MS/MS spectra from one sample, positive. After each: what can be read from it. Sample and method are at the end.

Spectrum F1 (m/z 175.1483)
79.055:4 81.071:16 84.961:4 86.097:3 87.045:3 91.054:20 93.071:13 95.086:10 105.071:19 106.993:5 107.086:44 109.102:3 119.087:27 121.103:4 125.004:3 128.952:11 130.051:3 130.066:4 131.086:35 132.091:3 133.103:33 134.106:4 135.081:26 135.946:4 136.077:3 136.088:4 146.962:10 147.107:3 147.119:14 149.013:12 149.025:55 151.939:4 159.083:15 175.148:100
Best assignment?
Ion formula C13H19+; adduct and structure open. Possibly formed in the source. RT = 4.5 min

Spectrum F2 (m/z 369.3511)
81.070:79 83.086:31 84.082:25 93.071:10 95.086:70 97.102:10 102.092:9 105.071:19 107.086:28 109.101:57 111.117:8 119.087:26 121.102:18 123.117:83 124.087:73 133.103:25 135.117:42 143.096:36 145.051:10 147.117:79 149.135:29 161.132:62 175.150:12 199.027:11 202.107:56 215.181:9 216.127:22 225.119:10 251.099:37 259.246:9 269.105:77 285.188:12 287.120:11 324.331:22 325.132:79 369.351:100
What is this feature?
Neutral losses: CH3NO to 324.331. Low-mass fragments fit 161.132 C12H17+, 147.117 C11H15+, 111.117 C8H15+, 109.101 C8H13+, 107.086 C8H11+, 105.071 C8H9+, 102.092 C5H12NO+, 97.102 C7H13+, 95.086 C7H11+, 93.071 C7H9+, 84.082 C5H10N+, 83.086 C6H11+, 81.070 C6H9+. RT = 4.4 min

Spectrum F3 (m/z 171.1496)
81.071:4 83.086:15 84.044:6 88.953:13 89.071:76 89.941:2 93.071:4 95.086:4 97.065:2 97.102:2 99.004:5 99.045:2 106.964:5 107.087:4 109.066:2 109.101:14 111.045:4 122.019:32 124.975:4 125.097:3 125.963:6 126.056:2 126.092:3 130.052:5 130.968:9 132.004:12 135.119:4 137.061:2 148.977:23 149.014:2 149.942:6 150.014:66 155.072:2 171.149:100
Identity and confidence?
Best ion formula, uncertain: C9H19N2O+. The call may need more than this one scan. RT = 4.5 min

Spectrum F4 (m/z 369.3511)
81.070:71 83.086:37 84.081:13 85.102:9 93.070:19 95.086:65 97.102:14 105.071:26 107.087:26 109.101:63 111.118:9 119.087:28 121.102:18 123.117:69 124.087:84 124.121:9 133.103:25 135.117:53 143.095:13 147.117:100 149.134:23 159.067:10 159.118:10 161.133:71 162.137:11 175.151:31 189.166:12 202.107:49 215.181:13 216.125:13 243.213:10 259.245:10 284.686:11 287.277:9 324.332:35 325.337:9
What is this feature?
Low-mass fragments fit 161.133 C12H17+, 147.117 C11H15+, 109.101 C8H13+, 97.102 C7H13+, 95.086 C7H11+, 93.070 C7H9+, 85.102 C6H13+, 84.081 C5H10N+, 83.086 C6H11+, 81.070 C6H9+. RT = 4.5 min

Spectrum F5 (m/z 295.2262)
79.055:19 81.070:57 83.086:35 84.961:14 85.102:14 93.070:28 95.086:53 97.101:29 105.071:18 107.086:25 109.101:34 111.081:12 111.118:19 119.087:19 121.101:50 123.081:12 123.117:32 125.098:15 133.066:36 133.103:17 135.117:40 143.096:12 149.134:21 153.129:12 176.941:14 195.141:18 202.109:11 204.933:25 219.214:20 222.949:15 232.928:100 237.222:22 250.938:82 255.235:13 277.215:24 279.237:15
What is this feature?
Best ion formula, uncertain: C18H31O3+. RT = 4.6 min

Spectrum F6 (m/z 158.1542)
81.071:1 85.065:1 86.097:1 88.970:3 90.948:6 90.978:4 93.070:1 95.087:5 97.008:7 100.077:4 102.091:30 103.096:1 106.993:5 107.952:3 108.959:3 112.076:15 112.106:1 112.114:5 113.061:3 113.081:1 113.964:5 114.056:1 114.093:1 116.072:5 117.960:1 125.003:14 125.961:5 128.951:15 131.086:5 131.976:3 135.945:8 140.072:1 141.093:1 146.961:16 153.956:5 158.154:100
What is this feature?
Best ion formula, uncertain: C9H20NO+. RT = 4.6 min

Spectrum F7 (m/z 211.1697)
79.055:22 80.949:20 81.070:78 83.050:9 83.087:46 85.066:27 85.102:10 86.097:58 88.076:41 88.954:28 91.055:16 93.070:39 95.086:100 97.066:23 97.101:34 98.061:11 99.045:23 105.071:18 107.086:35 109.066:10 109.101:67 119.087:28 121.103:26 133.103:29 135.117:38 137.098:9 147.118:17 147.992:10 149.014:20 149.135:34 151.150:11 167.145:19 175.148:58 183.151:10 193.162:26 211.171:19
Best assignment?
Neutral losses: 2 H2O to 175.148, C2H4O2 to 151.150. Low-mass fragments fit 109.101 C8H13+, 107.086 C8H11+, 99.045 C5H7O2+, 97.101 C7H13+, 95.086 C7H11+, 93.070 C7H9+, 85.102 C6H13+, 83.087 C6H11+, 83.050 C5H7O+, 81.070 C6H9+. RT = 4.4 min

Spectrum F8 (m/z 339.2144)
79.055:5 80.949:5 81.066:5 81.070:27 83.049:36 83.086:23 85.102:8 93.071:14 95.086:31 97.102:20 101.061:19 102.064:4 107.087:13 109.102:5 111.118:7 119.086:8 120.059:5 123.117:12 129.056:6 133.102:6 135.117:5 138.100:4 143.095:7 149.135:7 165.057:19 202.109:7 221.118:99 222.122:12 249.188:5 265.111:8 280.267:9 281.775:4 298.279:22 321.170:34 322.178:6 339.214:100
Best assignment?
Best ion formula, uncertain: C17H32NaO5+. Another ion of the same compound would help confirm this. RT = 4.5 min

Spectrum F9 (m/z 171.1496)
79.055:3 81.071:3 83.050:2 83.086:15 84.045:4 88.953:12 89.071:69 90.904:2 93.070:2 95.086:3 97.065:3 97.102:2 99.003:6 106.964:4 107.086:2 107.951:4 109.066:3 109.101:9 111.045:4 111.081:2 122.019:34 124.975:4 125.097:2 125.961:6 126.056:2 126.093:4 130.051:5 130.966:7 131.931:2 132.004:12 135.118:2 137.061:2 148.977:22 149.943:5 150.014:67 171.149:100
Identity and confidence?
Best ion formula, uncertain: C9H19N2O+. The call may need more than this one scan. RT = 4.4 min

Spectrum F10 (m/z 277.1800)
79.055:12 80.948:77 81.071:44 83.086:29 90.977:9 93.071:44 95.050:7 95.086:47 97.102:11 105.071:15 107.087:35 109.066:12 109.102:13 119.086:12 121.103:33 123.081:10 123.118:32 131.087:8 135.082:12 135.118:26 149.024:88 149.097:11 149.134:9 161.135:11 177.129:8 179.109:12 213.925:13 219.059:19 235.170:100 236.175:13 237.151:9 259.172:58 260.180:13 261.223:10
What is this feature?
Neutral losses: C2H2O to 235.170. Low-mass fragments fit 123.081 C8H11O+, 119.086 C9H11+, 109.066 C7H9O+, 105.071 C8H9+, 97.102 C7H13+, 95.086 C7H11+, 95.050 C6H7O+, 93.071 C7H9+, 83.086 C6H11+, 81.071 C6H9+, 79.055 C6H7+. RT = 4.4 min

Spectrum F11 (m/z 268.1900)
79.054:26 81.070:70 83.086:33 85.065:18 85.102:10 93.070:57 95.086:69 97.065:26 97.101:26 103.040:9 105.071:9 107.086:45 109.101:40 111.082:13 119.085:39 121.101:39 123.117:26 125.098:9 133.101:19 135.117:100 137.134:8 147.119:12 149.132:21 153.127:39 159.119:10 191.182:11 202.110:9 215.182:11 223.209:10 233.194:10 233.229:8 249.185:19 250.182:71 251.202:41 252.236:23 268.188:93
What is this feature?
Low-mass fragments fit 133.101 C10H13+, 119.085 C9H11+, 109.101 C8H13+, 107.086 C8H11+, 97.101 C7H13+, 97.065 C6H9O+, 95.086 C7H11+, 93.070 C7H9+, 85.065 C5H9O+, 83.086 C6H11+, 81.070 C6H9+, 79.054 C6H7+. RT = 4.5 min

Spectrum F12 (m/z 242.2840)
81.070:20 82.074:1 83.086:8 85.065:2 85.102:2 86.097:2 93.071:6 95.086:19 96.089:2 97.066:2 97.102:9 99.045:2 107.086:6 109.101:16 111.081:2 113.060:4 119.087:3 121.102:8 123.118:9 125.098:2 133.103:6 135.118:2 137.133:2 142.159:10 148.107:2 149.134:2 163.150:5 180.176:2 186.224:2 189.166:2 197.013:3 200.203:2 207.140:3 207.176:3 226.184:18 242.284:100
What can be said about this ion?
Best ion formula, uncertain: C16H36N+. RT = 4.5 min

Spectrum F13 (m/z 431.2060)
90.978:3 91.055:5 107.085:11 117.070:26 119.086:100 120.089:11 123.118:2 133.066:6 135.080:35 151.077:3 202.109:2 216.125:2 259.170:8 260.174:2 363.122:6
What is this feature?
Best ion formula, uncertain: C24H31O7+. RT = 4.4 min.
Fragment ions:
  91.055 = C7H7+
  107.085 = C8H11+
  117.070 = C9H9+
  119.086 = C9H11+
  135.080 = C9H11O+
  259.170 = C17H23O2+ (loss of C7H8O5)

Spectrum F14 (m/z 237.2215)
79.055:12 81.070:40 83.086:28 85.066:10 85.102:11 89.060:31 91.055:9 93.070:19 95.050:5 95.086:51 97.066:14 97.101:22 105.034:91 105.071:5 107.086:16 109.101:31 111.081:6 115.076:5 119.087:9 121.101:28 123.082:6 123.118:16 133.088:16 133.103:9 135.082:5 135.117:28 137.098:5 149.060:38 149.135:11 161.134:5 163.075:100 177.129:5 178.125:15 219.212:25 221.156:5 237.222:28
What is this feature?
Ion formula C16H29O+; adduct and structure open. RT = 4.5 min.
Fragment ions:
  79.055 = C6H7+ (loss of C10H22O)
  81.070 = C6H9+ (loss of C10H20O)
  83.086 = C6H11+ (loss of C10H18O)
  85.066 = C5H9O+ (loss of C11H20)
  85.102 = C6H13+ (loss of C10H16O)
  91.055 = C7H7+ (loss of C9H22O)
  93.070 = C7H9+ (loss of C9H20O)
  95.050 = C6H7O+ (loss of C10H22)
  95.086 = C7H11+ (loss of C9H18O)
  97.066 = C6H9O+ (loss of C10H20)
  97.101 = C7H13+ (loss of C9H16O)
  105.071 = C8H9+ (loss of C8H20O)
  107.086 = C8H11+ (loss of C8H18O)
  109.101 = C8H13+ (loss of C8H16O)
  111.081 = C7H11O+ (loss of C9H18)
  219.212 = C16H27+ (loss of H2O)
  237.222 = C16H29O+ (precursor)

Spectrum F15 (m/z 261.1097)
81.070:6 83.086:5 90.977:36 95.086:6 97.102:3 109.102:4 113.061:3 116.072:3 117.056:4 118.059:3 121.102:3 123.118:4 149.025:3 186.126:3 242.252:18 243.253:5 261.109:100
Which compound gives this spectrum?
Best ion formula, uncertain: C13H18NaO4+. Another ion of the same compound would help confirm this. RT = 4.5 min

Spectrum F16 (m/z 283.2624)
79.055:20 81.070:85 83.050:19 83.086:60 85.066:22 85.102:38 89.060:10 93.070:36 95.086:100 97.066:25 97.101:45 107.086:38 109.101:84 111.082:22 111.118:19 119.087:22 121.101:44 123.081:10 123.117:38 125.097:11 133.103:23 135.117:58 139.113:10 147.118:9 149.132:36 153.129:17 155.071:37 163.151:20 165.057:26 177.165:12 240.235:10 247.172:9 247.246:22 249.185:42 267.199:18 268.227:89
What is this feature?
Ion C18H35O2+, likely [M+H]+ of C18H34O2; structure open. Likely class: Fatty Acyls. RT = 4.5 min.
Fragment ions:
  79.055 = C6H7+
  81.070 = C6H9+
  83.050 = C5H7O+
  83.086 = C6H11+
  85.066 = C5H9O+ (loss of C13H26O)
  85.102 = C6H13+ (loss of C12H22O2)
  93.070 = C7H9+ (loss of C11H26O2)
  95.086 = C7H11+ (loss of C11H24O2)
  97.101 = C7H13+ (loss of C11H22O2)
  107.086 = C8H11+ (loss of C10H24O2)
  109.101 = C8H13+ (loss of C10H22O2)
  123.081 = C8H11O+ (loss of C10H24O)

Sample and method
Organisms in the study include: Homo sapiens, Propionibacterium acnes
Instrument: Q Exactive
Preparation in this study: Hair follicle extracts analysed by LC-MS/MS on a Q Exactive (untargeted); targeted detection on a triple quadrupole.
This injection: material: hair follicle extract
Title: hair follicles propimycin detection
